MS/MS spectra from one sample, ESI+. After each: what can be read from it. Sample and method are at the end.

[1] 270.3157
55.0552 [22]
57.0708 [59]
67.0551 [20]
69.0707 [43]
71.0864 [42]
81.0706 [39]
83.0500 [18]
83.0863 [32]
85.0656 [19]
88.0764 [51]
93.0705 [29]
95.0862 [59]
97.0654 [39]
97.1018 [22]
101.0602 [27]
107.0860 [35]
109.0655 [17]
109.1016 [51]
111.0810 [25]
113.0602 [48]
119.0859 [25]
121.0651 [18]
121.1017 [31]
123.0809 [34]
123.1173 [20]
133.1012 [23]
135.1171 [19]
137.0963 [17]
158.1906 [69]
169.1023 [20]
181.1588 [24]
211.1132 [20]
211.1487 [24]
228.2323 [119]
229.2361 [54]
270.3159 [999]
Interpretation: Ion formula probably C18H40N+. A better scan would help confirm this. tR 678 s.

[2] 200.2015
55.0553 [23] "C4H7+ (C8H19NO lost)"
57.0710 [62] "C4H9+ (C8H17NO lost)"
67.0552 [23] "C5H7+ (C7H19NO lost)"
69.0709 [35] "C5H9+ (C7H17NO lost)"
71.0501 [14] "C4H7O+ (C8H19N lost)"
71.0866 [24] "C5H11+ (C7H15NO lost)"
74.0611 [29] "C3H8NO+ (C9H18 lost)"
79.0551 [12] "C6H7+ (C6H19NO lost)"
81.0708 [36] "C6H9+ (C6H17NO lost)"
83.0499 [12] "C5H7O+ (C7H19N lost)"
83.0864 [21] "C6H11+ (C6H15NO lost)"
88.0766 [112] "C4H10NO+ (C8H16 lost)"
93.0706 [18] "C7H9+ (C5H17NO lost)"
95.0864 [44] "C7H11+ (C5H15NO lost)"
97.0653 [17] "C6H9O+ (C6H17N lost)"
97.1019 [14] "C7H13+ (C5H13NO lost)"
102.0921 [80] "C5H12NO+ (C7H14 lost)"
105.0706 [14]
107.0861 [13] "C8H11+ (C4H15NO lost)"
109.1022 [21] "C8H13+ (C4H13NO lost)"
116.1076 [27] "C6H14NO+ (C6H12 lost)"
117.9602 [28]
121.1015 [17]
123.0814 [14]
131.0861 [14]
135.9702 [17]
143.0852 [14]
145.1017 [28]
157.1018 [15]
158.1545 [38] "C9H20NO+ (C3H6 lost)"
159.0812 [15]
159.1173 [36]
173.0969 [17]
173.1331 [20]
186.1042 [17]
200.2014 [999] "C12H26NO+ precursor"
Interpretation: Likely formula C12H25NO ([M+H]+, ion C12H26NO+). tR 674 s.

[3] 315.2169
55.0551 [90] "C4H7+"
57.0709 [98] "C4H9+"
67.0551 [130] "C5H7+"
69.0707 [148] "C5H9+"
81.0706 [256] "C6H9+"
83.0499 [131] "C5H7O+"
83.0863 [118] "C6H11+"
85.0291 [89] "C4H5O2+"
93.0705 [205] "C7H9+"
95.0861 [352] "C7H11+"
97.0654 [114] "C6H9O+"
105.0705 [86] "C8H9+"
107.0860 [167] "C8H11+"
109.1017 [187] "C8H13+"
111.0445 [448] "C6H7O2+"
119.0858 [95] "C9H11+ (C8H20O5 lost)"
121.1015 [196]
123.0807 [102]
123.1170 [101] "C9H15+ (C8H16O5 lost)"
130.1593 [142]
133.1014 [101]
135.0804 [99] "C9H11O+ (C8H20O4 lost)"
135.1169 [132] "C10H15+ (C7H16O5 lost)"
139.0754 [102] "C8H11O2+ (C9H20O3 lost)"
145.1014 [86] "C11H13+ (C6H18O5 lost)"
153.0911 [87] "C9H13O2+ (C8H18O3 lost)"
177.1638 [101] "C13H21+ (C4H10O5 lost)"
187.1478 [96] "C14H19+ (C3H12O5 lost)"
195.1745 [506] "C13H23O+ (C4H8O4 lost)"
205.1592 [85] "C14H21O+ (C3H10O4 lost)"
223.1693 [229] "C14H23O2+ (C3H8O3 lost)"
233.1534 [101] "C15H21O2+ (C2H10O3 lost)"
251.1642 [341] "C15H23O3+ (C2H8O2 lost)"
269.1748 [999] "C15H25O4+ (C2H6O lost)"
270.1781 [113]
282.2423 [121]
Interpretation: Likely formula C17H30O5 ([M+H]+, ion C17H31O5+). tR 689 s.

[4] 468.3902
55.0552 [21]
57.0709 [54] "C4H9+"
67.0551 [25]
69.0707 [67] "C5H9+"
71.0864 [43] "C5H11+"
81.0707 [50] "C6H9+"
83.0863 [37]
85.1018 [25]
87.0448 [28]
89.0604 [999]
90.0635 [23]
93.0705 [37]
95.0862 [68] "C7H11+"
97.0655 [37]
97.1020 [28]
105.0705 [25]
107.0709 [34]
107.0862 [40] "C8H11+"
109.0653 [25]
109.1016 [80] "C8H13+"
111.0809 [32]
119.0859 [23]
121.1014 [38]
123.0807 [55]
123.1169 [38]
125.0962 [27]
133.0861 [593]
135.0809 [22]
137.0963 [25]
145.1014 [21]
159.1172 [20]
177.1123 [150]
195.1224 [33]
239.1485 [35]
283.1752 [479] "C12H27O7+ (C12H27N lost)"
284.1782 [34]
Interpretation: Likely formula C24H50O7 ([M+NH4]+, ion C24H54NO7+). Likely class: Organooxygen compounds. tR 673 s.
Ranked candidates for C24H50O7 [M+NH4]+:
- 38% Hexaethylene glycol monododecyl ether, CCCCCCCCCCCCOCCOCCOCCOCCOCCOCCO
- 5% CCCCCCCCCCC(C)OCCOCCOCCOCCOCCOCCO (in silico)
- 57% other

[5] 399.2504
55.0551 [372] "C4H7+"
57.0707 [999] "C4H9+"
67.0549 [151] "C5H7+"
69.0706 [289] "C5H9+"
81.0704 [312] "C6H9+"
83.0861 [445] "C6H11+"
89.0603 [134] "C4H9O2+"
93.0703 [248] "C7H9+"
95.0860 [456] "C7H11+"
97.0652 [272] "C6H9O+"
97.1020 [132] "C7H13+"
98.9845 [146] "H4O4P+"
101.0964 [390] "C6H13O+"
105.0700 [143] "C8H9+"
107.0858 [262] "C8H11+"
109.0649 [180] "C7H9O+"
109.1015 [467] "C8H13+"
111.0806 [185] "C7H11O+"
113.0598 [173] "C6H9O2+"
119.0856 [194] "C9H11+"
121.0647 [200] "C8H9O+"
121.1013 [309]
123.0805 [243]
123.1169 [265] "C9H15+"
125.0963 [130] "C8H13O+"
133.1012 [196]
135.1168 [194] "C10H15+"
137.0958 [150] "C9H13O+"
147.1165 [144] "C11H15+"
149.0958 [159] "C10H13O+"
159.1160 [127]
165.0910 [128] "C10H13O2+"
199.0728 [686] "C6H16O5P+"
271.1523 [164]
299.1617 [324] "C12H28O6P+ (C6H12O lost)"
399.2549 [178] "C18H40O7P+ precursor"
Interpretation: [M+H]+ of C18H39O7P; best candidate, uncertain: Tri(butoxyethyl)phosphate, CCCCOCCOP(=O)(OCCOCCCC)OCCOCCCC. tR 682 s.
Ranked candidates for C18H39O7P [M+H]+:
- 66% Tri(butoxyethyl)phosphate, CCCCOCCOP(=O)(OCCOCCCC)OCCOCCCC
- 3% tris[2-(2-methylpropoxy)ethyl] phosphate, CC(C)COCCOP(=O)(OCCOCC(C)C)OCCOCC(C)C
- 3% tris(2-butan-2-yloxyethyl) phosphate, CCC(C)OCCOP(=O)(OCCOC(C)CC)OCCOC(C)CC
- 28% other

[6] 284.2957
55.0554 [59] "C4H7+"
57.0710 [110] "C4H9+"
67.0552 [78] "C5H7+"
69.0709 [131] "C5H9+"
71.0866 [75] "C5H11+"
79.0552 [52] "C6H7+"
81.0708 [148] "C6H9+"
83.0865 [98] "C6H11+"
88.0766 [92]
93.0707 [76] "C7H9+ (C11H29NO lost)"
95.0864 [174] "C7H11+ (C11H27NO lost)"
97.0657 [77] "C6H9O+ (C12H29N lost)"
97.1019 [75] "C7H13+ (C11H25NO lost)"
107.0862 [108] "C8H11+ (C10H27NO lost)"
109.0655 [51]
109.1019 [130] "C8H13+ (C10H25NO lost)"
111.0448 [59]
111.0811 [70] "C7H11O+ (C11H27N lost)"
119.0861 [79]
121.1018 [126]
123.0810 [107]
123.1175 [77] "C9H15+ (C9H23NO lost)"
125.0966 [56] "C8H13O+ (C10H25N lost)"
133.1016 [97]
135.1174 [84] "C10H15+ (C8H23NO lost)"
137.0966 [84]
147.1170 [48]
189.1646 [113]
207.1750 [108]
217.1592 [59]
235.1698 [463]
251.1648 [54]
252.1690 [58]
253.1809 [64]
271.1920 [50]
284.2960 [999] "C18H38NO+ precursor"
Interpretation: The ion is C18H38NO+. tR 674 s.

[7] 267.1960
55.0553 [142] "C4H7+"
57.0345 [170] "C3H5O+"
57.0710 [195] "C4H9+"
67.0552 [176] "C5H7+"
69.0709 [278] "C5H9+ (C11H18O3 lost)"
79.0552 [112] "C6H7+ (C10H20O3 lost)"
81.0708 [380] "C6H9+ (C10H18O3 lost)"
83.0865 [194] "C6H11+ (C10H16O3 lost)"
85.0657 [154] "C5H9O+ (C11H18O2 lost)"
93.0707 [185] "C7H9+ (C9H18O3 lost)"
95.0863 [491] "C7H11+ (C9H16O3 lost)"
97.0655 [114] "C6H9O+ (C10H18O2 lost)"
97.1020 [141] "C7H13+ (C9H14O3 lost)"
98.9849 [999]
99.0812 [128] "C6H11O+ (C10H16O2 lost)"
105.0705 [105] "C8H9+ (C8H18O3 lost)"
107.0862 [233] "C8H11+ (C8H16O3 lost)"
109.0654 [142] "C7H9O+ (C9H18O2 lost)"
109.1018 [399] "C8H13+ (C8H14O3 lost)"
111.0810 [131] "C7H11O+ (C9H16O2 lost)"
119.0860 [212] "C9H11+ (C7H16O3 lost)"
121.1017 [250]
123.0810 [265]
123.1173 [151] "C9H15+ (C7H12O3 lost)"
133.1016 [225]
135.1171 [131] "C10H15+ (C6H12O3 lost)"
137.0964 [178] "C9H13O+ (C7H14O2 lost)"
147.1171 [174] "C11H15+ (C5H12O3 lost)"
151.1123 [133] "C10H15O+ (C6H12O2 lost)"
161.1331 [106] "C12H17+ (C4H10O3 lost)"
189.1642 [172] "C14H21+ (C2H6O3 lost)"
207.1748 [163] "C14H23O+ (C2H4O2 lost)"
235.1697 [451] "C15H23O2+ (CH4O lost)"
239.2010 [341] "C15H27O2+ (CO lost)"
249.1856 [131] "C16H25O2+ (H2O lost)"
267.1964 [936] "C16H27O3+ precursor"
Interpretation: The ion is C16H27O3+. tR 669 s.

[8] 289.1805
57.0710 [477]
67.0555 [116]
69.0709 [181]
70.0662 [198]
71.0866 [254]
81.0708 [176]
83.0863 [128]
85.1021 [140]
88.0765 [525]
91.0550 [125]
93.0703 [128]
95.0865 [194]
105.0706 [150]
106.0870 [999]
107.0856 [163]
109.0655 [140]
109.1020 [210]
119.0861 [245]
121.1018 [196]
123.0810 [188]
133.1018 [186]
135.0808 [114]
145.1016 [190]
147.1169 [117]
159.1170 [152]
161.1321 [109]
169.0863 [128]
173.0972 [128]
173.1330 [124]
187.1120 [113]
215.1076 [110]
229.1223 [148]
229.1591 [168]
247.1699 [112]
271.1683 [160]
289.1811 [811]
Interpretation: Neutral losses: C2H2O to 247.1699, C2H4O2 to 229.1591. Small ions: 173.1330 C13H17+, 159.1170 C12H15+, 147.1169 C11H15+, 145.1016 C11H13+, 135.0808 C9H11O+, 119.0861 C9H11+, 109.1020 C8H13+, 109.0655 C7H9O+, 107.0856 C8H11+, 105.0706 C8H9+, 93.0703 C7H9+, 91.0550 C7H7+, 88.0765 C4H10NO+, 83.0863 C6H11+. Formula: undetermined. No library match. tR 677 s.

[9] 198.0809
55.0552 [38] "C4H7+ (C3H5N5S lost)"
57.0344 [66]
57.0709 [41] "C4H9+ (C3H3N5S lost)"
67.0551 [77]
69.0708 [61]
71.0499 [32]
81.0707 [127]
83.0612 [77] "C4H7N2+ (C3H5N3S lost)"
83.0864 [42]
85.0655 [23]
91.0330 [102] "C2H7N2S+ (C5H5N3 lost)"
91.0549 [53]
93.0704 [37]
95.0861 [227]
96.0895 [31]
97.0653 [32]
97.1017 [24]
107.0859 [29]
108.0561 [57] "C5H6N3+ (C2H6N2S lost)"
109.1017 [93]
111.0808 [21]
115.9645 [76]
119.0858 [21]
121.1015 [48]
123.0808 [48]
125.0822 [37] "C5H9N4+ (C2H3NS lost)"
133.9747 [34]
137.0961 [34] "C7H11N3+•"
139.0754 [30]
150.0777 [22] "C6H8N5+ (CH4S lost)"
151.1483 [62]
156.0591 [20] "C6H10N3S+ (CH2N2 lost)"
158.1543 [26]
161.1322 [30]
179.1435 [28]
198.0809 [999] "C7H12N5S+ precursor"
Interpretation: Likely formula C7H11N5S ([M+H]+, ion C7H12N5S+). tR 678 s.
Ranked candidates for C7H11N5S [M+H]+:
- 46% 2-N-cyclopropyl-6-methylsulfanyl-1,3,5-triazine-2,4-diamine, CSc1nc(N)nc(NC2CC2)n1
- 7% 6-methylsulfanyl-2-N-prop-2-enyl-1,3,5-triazine-2,4-diamine, C=CCNc1nc(N)nc(SC)n1
- 47% other

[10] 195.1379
57.0708 [237] "C4H9+ (C8H10O2 lost)"
67.0550 [88] "C5H7+ (C7H12O2 lost)"
69.0707 [144] "C5H9+ (C7H10O2 lost)"
72.9378 [173]
81.0706 [123] "C6H9+ (C6H10O2 lost)"
83.0499 [75] "C5H7O+ (C7H12O lost)"
83.0862 [146] "C6H11+ (C6H8O2 lost)"
85.0654 [76] "C5H9O+ (C7H10O lost)"
89.0603 [272]
90.9482 [217]
93.0704 [220] "C7H9+ (C5H10O2 lost)"
95.0497 [81] "C6H7O+ (C6H12O lost)"
95.0860 [195] "C7H11+ (C5H8O2 lost)"
97.0653 [97] "C6H9O+ (C6H10O lost)"
107.0859 [275] "C8H11+ (C4H8O2 lost)"
108.9585 [83]
109.0650 [88] "C7H9O+ (C5H10O lost)"
109.1015 [180] "C8H13+ (C4H6O2 lost)"
111.0807 [240] "C7H11O+ (C5H8O lost)"
113.9639 [999]
119.0857 [146] "C9H11+ (C3H8O2 lost)"
121.1013 [399]
131.9743 [778]
135.0804 [215] "C9H11O+ (C3H8O lost)"
135.1168 [305] "C10H15+ (C2H4O2 lost)"
137.0597 [86] "C8H9O2+ (C4H10 lost)"
137.0960 [518] "C9H13O+ (C3H6O lost)"
139.1116 [638] "C9H15O+ (C3H4O lost)"
149.0960 [107] "C10H13O+ (C2H6O lost)"
149.1326 [125] "C11H17+ (CH2O2 lost)"
153.0909 [229] "C9H13O2+ (C3H6 lost)"
153.1272 [102] "C10H17O+ (C2H2O lost)"
154.9900 [194]
159.1167 [136] "C12H15+ (2 H2O lost)"
177.1272 [164] "C12H17O+ (H2O lost)"
195.1376 [578] "C12H19O2+ precursor"
Interpretation: Likely formula C12H18O2 ([M+H]+, ion C12H19O2+). tR 684 s.

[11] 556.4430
57.0708 [61] "C4H9+"
59.0500 [90] "C3H7O+"
69.0706 [39]
71.0863 [42] "C5H11+"
73.0655 [29]
81.0707 [33]
83.0863 [29]
85.1018 [26]
87.0447 [46] "C4H7O2+"
89.0603 [999] "C4H9O2+"
93.0704 [23]
95.0860 [47] "C7H11+"
97.0651 [30]
107.0706 [40]
107.0858 [39]
109.0654 [26]
109.1016 [53] "C8H13+"
111.0809 [28]
113.0603 [27]
119.0856 [24]
121.1012 [45]
123.0807 [47]
123.1170 [33]
125.0961 [24]
130.0864 [30]
133.0859 [607]
134.0893 [22]
135.0806 [25]
135.1166 [22]
137.0961 [23]
177.1120 [198] "C8H17O4+"
221.1382 [23]
283.1746 [23]
327.2001 [27]
371.2270 [268]
372.2328 [28]
Interpretation: Likely Octaethylene glycol monododecyl ether, CCCCCCCCCCCCOCCOCCOCCOCCOCCOCCOCCOCCO or a close isomer (C28H58O9, [M+NH4]+). Likely class: Organooxygen compounds. tR 670 s.
Ranked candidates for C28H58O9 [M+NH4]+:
- 71% Octaethylene glycol monododecyl ether, CCCCCCCCCCCCOCCOCCOCCOCCOCCOCCOCCOCCO
- 29% other

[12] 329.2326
57.0709 [259] "C4H9+"
67.0552 [185] "C5H7+"
69.0708 [126] "C5H9+"
81.0707 [388] "C6H9+"
83.0864 [106] "C6H11+"
85.0656 [87] "C5H9O+"
93.0706 [131] "C7H9+"
95.0862 [486] "C7H11+"
97.0655 [82] "C6H9O+"
97.1019 [111] "C7H13+"
107.0862 [152] "C8H11+"
109.1018 [352] "C8H13+"
119.0860 [117] "C9H11+"
121.1016 [217]
123.0807 [116]
123.1172 [151] "C9H15+"
125.0965 [86] "C8H13O+"
127.0580 [70]
131.0859 [72] "C10H11+ (C8H22O5 lost)"
133.1013 [98]
135.1170 [310] "C10H15+ (C8H18O5 lost)"
137.0962 [135] "C9H13O+ (C9H20O4 lost)"
139.0756 [172] "C8H11O2+ (C10H22O3 lost)"
145.1014 [91] "C11H13+ (C7H20O5 lost)"
153.0912 [119] "C9H13O2+ (C9H20O3 lost)"
169.1048 [999]
186.1314 [138]
201.1640 [361] "C15H21+ (C3H12O5 lost)"
219.1745 [322] "C15H23O+ (C3H10O4 lost)"
229.1260 [421]
246.1526 [185]
247.1698 [98] "C16H23O2+ (C2H10O3 lost)"
251.2009 [258] "C16H27O2+ (C2H6O3 lost)"
265.1805 [110] "C16H25O3+ (C2H8O2 lost)"
270.1887 [193]
281.2124 [70] "C17H29O3+ (CH4O2 lost)"
Interpretation: Likely formula C18H32O5 ([M+H]+, ion C18H33O5+). A better scan would help confirm this. tR 688 s.

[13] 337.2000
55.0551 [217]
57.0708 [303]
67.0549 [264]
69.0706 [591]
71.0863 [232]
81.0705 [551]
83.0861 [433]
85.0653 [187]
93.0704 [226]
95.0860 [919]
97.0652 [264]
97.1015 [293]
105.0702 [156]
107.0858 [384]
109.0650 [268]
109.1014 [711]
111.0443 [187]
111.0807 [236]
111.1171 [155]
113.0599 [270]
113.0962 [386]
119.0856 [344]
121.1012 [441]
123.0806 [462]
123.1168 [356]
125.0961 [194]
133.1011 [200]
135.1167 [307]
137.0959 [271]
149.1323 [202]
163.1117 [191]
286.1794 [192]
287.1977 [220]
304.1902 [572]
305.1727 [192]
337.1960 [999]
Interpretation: Small ions: 135.1167 C10H15+, 123.1168 C9H15+, 119.0856 C9H11+, 113.0962 C7H13O+, 113.0599 C6H9O2+, 111.1171 C8H15+, 111.0807 C7H11O+, 111.0443 C6H7O2+, 109.1014 C8H13+, 109.0650 C7H9O+, 107.0858 C8H11+, 105.0702 C8H9+, 97.1015 C7H13+, 97.0652 C6H9O+, 95.0860 C7H11+, 93.0704 C7H9+, 85.0653 C5H9O+, 83.0861 C6H11+, 81.0705 C6H9+, 71.0863 C5H11+, 69.0706 C5H9+, 67.0549 C5H7+. Formula candidates: C19H29O5+, score 0.36. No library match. tR 680 s.

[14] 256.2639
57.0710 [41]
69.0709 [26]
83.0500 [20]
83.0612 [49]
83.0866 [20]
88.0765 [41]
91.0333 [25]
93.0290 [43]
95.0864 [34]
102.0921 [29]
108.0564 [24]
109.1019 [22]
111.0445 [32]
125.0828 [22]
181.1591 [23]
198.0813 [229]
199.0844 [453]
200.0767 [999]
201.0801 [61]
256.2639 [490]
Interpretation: Ion formula probably C16H34NO+. A better scan would help confirm this. Much of the strong signal is not assigned to this ion. tR 669 s.

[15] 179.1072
55.0551 [62] "C4H7+ (C7H8O2 lost)"
57.0344 [141] "C3H5O+ (C8H10O lost)"
67.0551 [211] "C5H7+ (C6H8O2 lost)"
69.0707 [131] "C5H9+ (C6H6O2 lost)"
79.0550 [94] "C6H7+ (C5H8O2 lost)"
81.0706 [383] "C6H9+ (C5H6O2 lost)"
83.0499 [58] "C5H7O+ (C6H8O lost)"
83.0864 [85] "C6H11+ (C5H4O2 lost)"
91.0548 [132] "C7H7+ (C4H8O2 lost)"
93.0705 [183] "C7H9+ (C4H6O2 lost)"
95.0497 [67] "C6H7O+ (C5H8O lost)"
95.0861 [731] "C7H11+ (C4H4O2 lost)"
97.0653 [61] "C6H9O+ (C5H6O lost)"
105.0704 [202] "C8H9+ (C3H6O2 lost)"
107.0860 [161] "C8H11+ (C3H4O2 lost)"
109.0652 [143] "C7H9O+ (C4H6O lost)"
109.1016 [319] "C8H13+ (C3H2O2 lost)"
113.9641 [119]
119.0859 [353] "C9H11+ (C2H4O2 lost)"
121.0652 [112] "C8H9O+ (C3H6O lost)"
121.1015 [379]
123.0808 [161]
123.1171 [111] "C9H15+ (C2O2 lost)"
131.9745 [109]
133.1013 [295]
135.1169 [137] "C10H15+ (CO2 lost)"
136.0884 [83]
137.0962 [943] "C9H13O+ (C2H2O lost)"
137.1323 [75]
138.1002 [60]
151.0756 [66] "C9H11O2+ (C2H4 lost)"
151.1118 [99] "C10H15O+ (CO lost)"
161.0962 [232] "C11H13O+ (H2O lost)"
161.1326 [420]
162.1260 [69]
179.1068 [999] "C11H15O2+ precursor"
Interpretation: Likely formula C11H14O2 ([M+H]+, ion C11H15O2+). tR 677 s.
Ranked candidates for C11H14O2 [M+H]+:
- 16% 3-acetyl-2,4,4-trimethylcyclohexa-2,5-dien-1-one, CC(=O)C1=C(C)C(=O)C=CC1(C)C
- 10% 2,6-dimethyl-6-(2-oxopropyl)cyclohexa-2,4-dien-1-one, CC(=O)CC1(C)C=CC=C(C)C1=O
- 7% 5-acetyl-4,6,6-trimethylcyclohexa-2,4-dien-1-one, CC(=O)C1=C(C)C=CC(=O)C1(C)C
- 67% other

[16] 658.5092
57.0708 [44] "C4H9+"
69.0706 [31]
71.0864 [42] "C5H11+"
73.0656 [25]
81.0706 [23]
83.0860 [23]
85.1018 [28]
87.0446 [82] "C4H7O2+"
89.0604 [999] "C4H9O2+"
90.0637 [26]
93.0703 [22]
95.0862 [50] "C7H11+"
107.0709 [24]
107.0860 [27]
109.0652 [24]
109.1016 [44] "C8H13+"
111.0808 [22]
121.1014 [36]
123.0806 [52]
123.1173 [31]
130.0863 [21]
131.0704 [28]
133.0860 [595]
177.1121 [190] "C8H17O4+"
221.1373 [31]
459.2802 [161] "C20H43O11+ (C13H29N lost)"
Interpretation: Likely formula C33H68O11 ([M+NH4]+, ion C33H72NO11+). tR 683 s.
Ranked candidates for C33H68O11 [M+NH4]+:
- 22% C13-Alcohol-10-ethoxylate, CCCCCCCCCCCCCOCCOCCOCCOCCOCCOCCOCCOCCOCCOCCO
- 20% CCCCCCCCCCCC(C)OCCOCCOCCOCCOCCOCCOCCOCCOCCOCCO
- 5% CC(C)CCCCCCCCCCOCCOCCOCCOCCOCCOCCOCCOCCOCCOCCO
- 53% other

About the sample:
Listed for the study as a whole: Synechococcus, environmental samples
Instrument: Q Exactive
Sample: method: Pos mode, MS2
Study: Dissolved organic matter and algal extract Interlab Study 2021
